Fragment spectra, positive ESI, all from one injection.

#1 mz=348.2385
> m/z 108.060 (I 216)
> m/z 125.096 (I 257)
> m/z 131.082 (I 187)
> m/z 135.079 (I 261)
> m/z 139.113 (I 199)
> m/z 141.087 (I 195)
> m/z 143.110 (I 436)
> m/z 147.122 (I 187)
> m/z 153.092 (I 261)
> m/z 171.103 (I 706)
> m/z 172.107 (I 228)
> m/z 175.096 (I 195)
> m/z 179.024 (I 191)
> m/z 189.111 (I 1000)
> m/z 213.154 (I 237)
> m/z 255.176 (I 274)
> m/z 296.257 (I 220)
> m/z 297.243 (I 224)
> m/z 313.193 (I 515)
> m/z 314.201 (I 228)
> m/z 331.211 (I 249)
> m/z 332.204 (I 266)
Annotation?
Precursor loses NH3 to 331.211. Fragments with one fitting formula: 139.113 C9H15O+. Formula: undetermined. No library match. Observed at 4.9 min.

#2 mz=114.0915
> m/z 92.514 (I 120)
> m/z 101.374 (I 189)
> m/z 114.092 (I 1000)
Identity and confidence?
Best ion formula, uncertain: C6H12NO+. A better scan would help confirm this. Observed at 4.9 min.

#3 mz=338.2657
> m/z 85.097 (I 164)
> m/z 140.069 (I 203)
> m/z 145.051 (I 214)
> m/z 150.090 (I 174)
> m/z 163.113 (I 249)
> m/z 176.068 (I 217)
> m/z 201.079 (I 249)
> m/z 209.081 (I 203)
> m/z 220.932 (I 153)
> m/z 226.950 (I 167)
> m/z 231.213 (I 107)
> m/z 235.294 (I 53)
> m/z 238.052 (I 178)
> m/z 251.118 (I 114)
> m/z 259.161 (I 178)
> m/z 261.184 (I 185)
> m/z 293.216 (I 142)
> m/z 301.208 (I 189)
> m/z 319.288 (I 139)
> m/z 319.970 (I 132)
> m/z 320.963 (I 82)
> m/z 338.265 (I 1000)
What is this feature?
Best ion formula, uncertain: C18H37NNaO3+. This ion alone may not settle the call. Observed at 5.0 min.

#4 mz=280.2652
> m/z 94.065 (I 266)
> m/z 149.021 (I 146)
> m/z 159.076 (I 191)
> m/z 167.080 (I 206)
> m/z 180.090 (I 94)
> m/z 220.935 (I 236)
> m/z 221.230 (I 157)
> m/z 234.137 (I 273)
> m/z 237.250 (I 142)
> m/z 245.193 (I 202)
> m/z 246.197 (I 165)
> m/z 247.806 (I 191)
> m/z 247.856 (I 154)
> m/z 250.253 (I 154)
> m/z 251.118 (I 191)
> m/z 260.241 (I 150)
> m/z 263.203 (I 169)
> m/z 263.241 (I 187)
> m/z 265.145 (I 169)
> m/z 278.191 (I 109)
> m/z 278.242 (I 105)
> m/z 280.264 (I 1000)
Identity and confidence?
Precursor loses CH2O to 250.253. Best ion formula, uncertain: C18H34NO+. A better scan would help confirm this. Much of the strong signal is not assigned to this ion. Observed at 5.0 min.

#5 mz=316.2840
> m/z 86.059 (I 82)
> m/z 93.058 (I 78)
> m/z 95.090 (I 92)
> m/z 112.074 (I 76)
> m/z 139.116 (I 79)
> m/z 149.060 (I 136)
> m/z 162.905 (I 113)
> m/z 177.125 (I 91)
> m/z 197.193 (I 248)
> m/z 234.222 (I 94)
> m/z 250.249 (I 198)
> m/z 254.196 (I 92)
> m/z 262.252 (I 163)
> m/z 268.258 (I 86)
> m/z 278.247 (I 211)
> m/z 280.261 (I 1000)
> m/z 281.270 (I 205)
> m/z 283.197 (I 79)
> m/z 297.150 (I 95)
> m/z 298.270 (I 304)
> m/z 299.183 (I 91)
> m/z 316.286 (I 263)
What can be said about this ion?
Precursor loses 2 H2O to 280.261, 3 H2O to 262.252. Main product ions: 280.261 C18H34NO+, 262.252 C18H32N+. Best ion formula, uncertain: C18H38NO3+. Confidence 0.80. Observed at 5.0 min.

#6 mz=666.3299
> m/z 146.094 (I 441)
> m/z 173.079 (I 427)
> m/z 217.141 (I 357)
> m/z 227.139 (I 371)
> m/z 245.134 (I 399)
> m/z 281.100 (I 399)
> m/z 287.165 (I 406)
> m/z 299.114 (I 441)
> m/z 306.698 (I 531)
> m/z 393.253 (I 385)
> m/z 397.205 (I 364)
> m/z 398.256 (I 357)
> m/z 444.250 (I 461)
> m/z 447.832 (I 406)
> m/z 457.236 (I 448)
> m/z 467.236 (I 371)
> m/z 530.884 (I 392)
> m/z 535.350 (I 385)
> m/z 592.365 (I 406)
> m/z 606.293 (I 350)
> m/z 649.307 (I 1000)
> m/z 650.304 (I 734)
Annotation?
Best ion formula, uncertain: C30H52NO15+. A better scan would help confirm this. Confidence 0.81. Observed at 5.0 min.

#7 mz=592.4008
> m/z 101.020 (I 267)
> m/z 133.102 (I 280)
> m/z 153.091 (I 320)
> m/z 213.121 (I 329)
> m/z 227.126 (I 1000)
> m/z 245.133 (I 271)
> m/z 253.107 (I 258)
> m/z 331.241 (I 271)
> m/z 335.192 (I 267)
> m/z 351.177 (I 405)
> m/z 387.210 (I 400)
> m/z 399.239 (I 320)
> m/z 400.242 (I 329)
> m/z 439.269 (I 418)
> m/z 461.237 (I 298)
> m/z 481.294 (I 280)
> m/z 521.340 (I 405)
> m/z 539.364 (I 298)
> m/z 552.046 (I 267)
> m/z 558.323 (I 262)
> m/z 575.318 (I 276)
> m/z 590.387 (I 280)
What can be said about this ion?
Fragments with one fitting formula: 133.102 C10H13+. Formula: undetermined. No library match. Observed at 5.0 min.

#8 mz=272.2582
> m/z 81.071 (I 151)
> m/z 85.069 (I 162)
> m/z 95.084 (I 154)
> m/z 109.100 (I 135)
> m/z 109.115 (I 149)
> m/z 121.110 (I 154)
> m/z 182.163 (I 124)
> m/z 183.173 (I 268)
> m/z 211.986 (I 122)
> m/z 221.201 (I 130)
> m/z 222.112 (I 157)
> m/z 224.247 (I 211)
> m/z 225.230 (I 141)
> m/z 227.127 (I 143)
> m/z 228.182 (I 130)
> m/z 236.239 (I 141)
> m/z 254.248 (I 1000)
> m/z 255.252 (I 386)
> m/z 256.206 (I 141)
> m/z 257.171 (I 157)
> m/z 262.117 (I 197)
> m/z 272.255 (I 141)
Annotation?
Precursor loses H2O to 254.248. Fragment formulas: 254.248 C16H32NO+, 183.173 C12H23O+. Ion formula C16H34NO2+; adduct and structure open. Much of the strong signal is not assigned to this ion. Observed at 5.1 min.

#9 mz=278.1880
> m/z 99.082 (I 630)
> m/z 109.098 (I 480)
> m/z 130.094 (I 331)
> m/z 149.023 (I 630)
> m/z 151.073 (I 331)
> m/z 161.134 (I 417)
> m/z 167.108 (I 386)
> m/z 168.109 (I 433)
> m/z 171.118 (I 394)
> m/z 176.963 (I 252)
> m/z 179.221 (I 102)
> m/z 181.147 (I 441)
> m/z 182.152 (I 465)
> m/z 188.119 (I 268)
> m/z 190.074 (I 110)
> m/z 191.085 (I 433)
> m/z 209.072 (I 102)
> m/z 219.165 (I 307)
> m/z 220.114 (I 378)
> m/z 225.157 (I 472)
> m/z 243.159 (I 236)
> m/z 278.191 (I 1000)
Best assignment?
Best ion formula, uncertain: C20H24N+. A better scan would help confirm this. Much of the strong signal is not assigned to this ion. Observed at 5.2 min.

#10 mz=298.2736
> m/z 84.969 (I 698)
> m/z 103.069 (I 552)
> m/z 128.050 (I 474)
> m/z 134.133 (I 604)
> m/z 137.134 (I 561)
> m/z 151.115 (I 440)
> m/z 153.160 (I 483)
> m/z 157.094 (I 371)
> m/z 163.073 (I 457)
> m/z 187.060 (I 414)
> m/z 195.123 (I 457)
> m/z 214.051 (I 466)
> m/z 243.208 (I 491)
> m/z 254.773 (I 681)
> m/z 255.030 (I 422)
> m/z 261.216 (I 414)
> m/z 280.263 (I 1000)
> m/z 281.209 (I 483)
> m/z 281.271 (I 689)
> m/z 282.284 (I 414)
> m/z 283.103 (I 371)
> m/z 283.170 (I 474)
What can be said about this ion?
Precursor loses H2O to 280.263. Ion formula C18H36NO2+; adduct and structure open. Much of the strong signal is not assigned to this ion. Observed at 5.2 min.

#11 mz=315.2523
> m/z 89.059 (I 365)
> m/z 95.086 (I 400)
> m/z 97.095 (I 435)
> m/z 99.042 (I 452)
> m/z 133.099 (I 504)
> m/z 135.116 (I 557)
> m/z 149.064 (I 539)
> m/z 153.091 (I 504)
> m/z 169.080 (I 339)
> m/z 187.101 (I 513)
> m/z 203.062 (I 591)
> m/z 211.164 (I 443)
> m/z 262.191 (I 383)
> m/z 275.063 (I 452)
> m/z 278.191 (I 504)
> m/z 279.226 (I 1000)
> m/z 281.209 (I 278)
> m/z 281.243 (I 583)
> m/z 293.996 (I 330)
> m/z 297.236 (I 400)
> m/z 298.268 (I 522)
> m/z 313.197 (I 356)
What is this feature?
Best ion formula, uncertain: C18H35O4+. A better scan would help confirm this. Much of the strong signal is not assigned to this ion. Observed at 5.3 min.

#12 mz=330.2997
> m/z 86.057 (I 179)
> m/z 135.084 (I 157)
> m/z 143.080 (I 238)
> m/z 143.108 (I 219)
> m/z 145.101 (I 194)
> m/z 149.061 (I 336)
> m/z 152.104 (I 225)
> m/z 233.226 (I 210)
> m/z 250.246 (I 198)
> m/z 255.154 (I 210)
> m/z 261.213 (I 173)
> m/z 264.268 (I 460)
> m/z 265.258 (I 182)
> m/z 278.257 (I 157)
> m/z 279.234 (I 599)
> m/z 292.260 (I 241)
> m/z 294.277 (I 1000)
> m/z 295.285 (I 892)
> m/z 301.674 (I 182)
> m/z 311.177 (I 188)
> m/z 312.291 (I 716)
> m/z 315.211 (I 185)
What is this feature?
Precursor loses 2 H2O to 294.277. Fragment formulas: 312.291 C19H38NO2+, 294.277 C19H36NO+, 264.268 C18H34N+, 233.226 C17H29+, 145.101 C11H13+. Best ion formula, uncertain: C19H40NO3+. Observed at 5.3 min.

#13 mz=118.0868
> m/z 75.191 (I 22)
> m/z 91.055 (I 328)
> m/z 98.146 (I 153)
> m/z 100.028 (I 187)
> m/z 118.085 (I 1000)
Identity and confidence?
Best ion formula, uncertain: C5H12NO2+. A better scan would help confirm this. Observed at 5.3 min.

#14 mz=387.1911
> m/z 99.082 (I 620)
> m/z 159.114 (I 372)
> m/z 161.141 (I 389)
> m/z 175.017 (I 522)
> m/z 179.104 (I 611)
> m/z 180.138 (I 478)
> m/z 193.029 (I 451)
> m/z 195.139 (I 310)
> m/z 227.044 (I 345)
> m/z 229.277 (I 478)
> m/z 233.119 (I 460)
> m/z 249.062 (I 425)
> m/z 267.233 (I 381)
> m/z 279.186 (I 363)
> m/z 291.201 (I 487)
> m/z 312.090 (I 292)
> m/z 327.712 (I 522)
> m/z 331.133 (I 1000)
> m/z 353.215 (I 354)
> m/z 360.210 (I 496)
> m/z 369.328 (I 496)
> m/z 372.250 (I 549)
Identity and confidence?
Best ion formula, uncertain: C21H27N2O5+. A better scan would help confirm this. Observed at 5.3 min.

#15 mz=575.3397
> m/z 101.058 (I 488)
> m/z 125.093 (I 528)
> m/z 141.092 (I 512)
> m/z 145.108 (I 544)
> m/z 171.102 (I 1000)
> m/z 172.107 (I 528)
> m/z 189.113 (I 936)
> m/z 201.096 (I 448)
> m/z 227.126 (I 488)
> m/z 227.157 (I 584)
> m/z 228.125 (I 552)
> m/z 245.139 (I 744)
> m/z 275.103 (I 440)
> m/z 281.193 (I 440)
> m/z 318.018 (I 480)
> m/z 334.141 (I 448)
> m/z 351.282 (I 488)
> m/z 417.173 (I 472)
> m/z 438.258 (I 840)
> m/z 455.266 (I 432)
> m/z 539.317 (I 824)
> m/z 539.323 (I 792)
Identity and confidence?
Precursor loses 2 H2O to 539.317. Likely formula C29H50O11 ([M+H]+, ion C29H51O11+). A better scan would help confirm this. Confidence 0.88. Observed at 5.3 min.

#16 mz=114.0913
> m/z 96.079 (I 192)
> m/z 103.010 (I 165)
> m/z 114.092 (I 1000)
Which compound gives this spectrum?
Ion formula C6H12NO+; adduct and structure open. A better scan would help confirm this. Observed at 5.3 min.

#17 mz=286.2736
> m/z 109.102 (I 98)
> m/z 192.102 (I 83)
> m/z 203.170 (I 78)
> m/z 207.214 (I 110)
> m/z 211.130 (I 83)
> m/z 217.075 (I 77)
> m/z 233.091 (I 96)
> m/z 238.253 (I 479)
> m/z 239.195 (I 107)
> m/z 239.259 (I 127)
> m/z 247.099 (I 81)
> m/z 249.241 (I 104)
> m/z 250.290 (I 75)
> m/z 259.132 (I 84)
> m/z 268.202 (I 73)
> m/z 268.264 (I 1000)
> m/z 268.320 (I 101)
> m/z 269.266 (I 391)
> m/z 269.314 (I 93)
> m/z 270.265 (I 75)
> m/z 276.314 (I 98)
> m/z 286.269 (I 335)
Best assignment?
Precursor loses H2O to 268.264. Fragment formulas: 268.264 C17H34NO+, 238.253 C16H32N+, 109.102 C8H13+. Likely formula C17H35NO2 ([M+H]+, ion C17H36NO2+). Confidence 0.82. Observed at 5.3 min.

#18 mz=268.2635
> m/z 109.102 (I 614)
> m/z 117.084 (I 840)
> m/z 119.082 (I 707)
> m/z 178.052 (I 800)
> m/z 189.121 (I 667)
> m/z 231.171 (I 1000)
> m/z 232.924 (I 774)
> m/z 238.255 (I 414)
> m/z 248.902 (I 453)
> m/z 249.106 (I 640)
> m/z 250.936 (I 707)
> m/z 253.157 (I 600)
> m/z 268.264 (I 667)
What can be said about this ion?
Best ion formula, uncertain: C17H34NO+. A better scan would help confirm this. Much of the strong signal is not assigned to this ion. Observed at 5.4 min.

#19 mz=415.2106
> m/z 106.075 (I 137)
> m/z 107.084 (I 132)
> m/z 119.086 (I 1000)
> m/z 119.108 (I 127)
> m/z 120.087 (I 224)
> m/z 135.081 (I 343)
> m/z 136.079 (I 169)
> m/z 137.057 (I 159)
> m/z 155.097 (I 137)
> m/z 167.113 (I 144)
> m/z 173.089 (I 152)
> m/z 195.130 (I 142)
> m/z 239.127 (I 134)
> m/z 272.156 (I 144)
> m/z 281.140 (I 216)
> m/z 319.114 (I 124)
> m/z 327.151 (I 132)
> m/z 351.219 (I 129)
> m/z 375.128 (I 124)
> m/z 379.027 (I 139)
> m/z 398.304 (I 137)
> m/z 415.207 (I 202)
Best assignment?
Ion formula C24H31O6+; adduct and structure open. A better scan would help confirm this. Much of the strong signal is not assigned to this ion. Observed at 5.4 min.

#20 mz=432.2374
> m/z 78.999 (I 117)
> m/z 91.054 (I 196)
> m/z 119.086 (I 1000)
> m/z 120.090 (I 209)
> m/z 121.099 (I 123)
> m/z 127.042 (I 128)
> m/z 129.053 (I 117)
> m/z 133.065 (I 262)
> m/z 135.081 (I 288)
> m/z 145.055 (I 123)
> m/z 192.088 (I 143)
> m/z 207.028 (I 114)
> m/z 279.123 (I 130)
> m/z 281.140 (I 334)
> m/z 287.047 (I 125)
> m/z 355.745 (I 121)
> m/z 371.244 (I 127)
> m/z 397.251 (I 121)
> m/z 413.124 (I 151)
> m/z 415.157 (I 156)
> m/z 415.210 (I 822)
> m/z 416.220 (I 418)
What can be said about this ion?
Precursor loses NH3 to 415.210. Ion formula C24H34NO6+; adduct and structure open. A better scan would help confirm this. Confidence 0.94. Observed at 5.4 min.

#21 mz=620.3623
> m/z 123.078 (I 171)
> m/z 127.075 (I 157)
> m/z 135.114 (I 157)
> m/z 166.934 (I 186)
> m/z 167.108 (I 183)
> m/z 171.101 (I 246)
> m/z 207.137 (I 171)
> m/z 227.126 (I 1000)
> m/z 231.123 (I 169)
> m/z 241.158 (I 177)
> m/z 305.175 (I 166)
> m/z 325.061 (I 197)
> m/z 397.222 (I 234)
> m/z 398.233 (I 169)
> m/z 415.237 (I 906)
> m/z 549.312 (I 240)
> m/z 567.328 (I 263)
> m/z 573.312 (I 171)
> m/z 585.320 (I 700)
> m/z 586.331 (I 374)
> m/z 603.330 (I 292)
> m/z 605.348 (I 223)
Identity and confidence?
Ion formula C30H54NO12+; adduct and structure open. A better scan would help confirm this. Confidence 0.95. Observed at 5.4 min.

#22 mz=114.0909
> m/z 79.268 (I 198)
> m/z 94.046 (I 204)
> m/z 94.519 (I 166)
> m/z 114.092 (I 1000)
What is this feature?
Ion formula C6H12NO+; adduct and structure open. A better scan would help confirm this. Observed at 5.4 min.

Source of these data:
Sample origin: Homo sapiens
Instrument: maXis
Treatment: personal products resumed
Method: C18 positive ESI, maXis Q-TOF
Material: skin swab, Foot
Clinical group: healthy
Time: week 8
Study: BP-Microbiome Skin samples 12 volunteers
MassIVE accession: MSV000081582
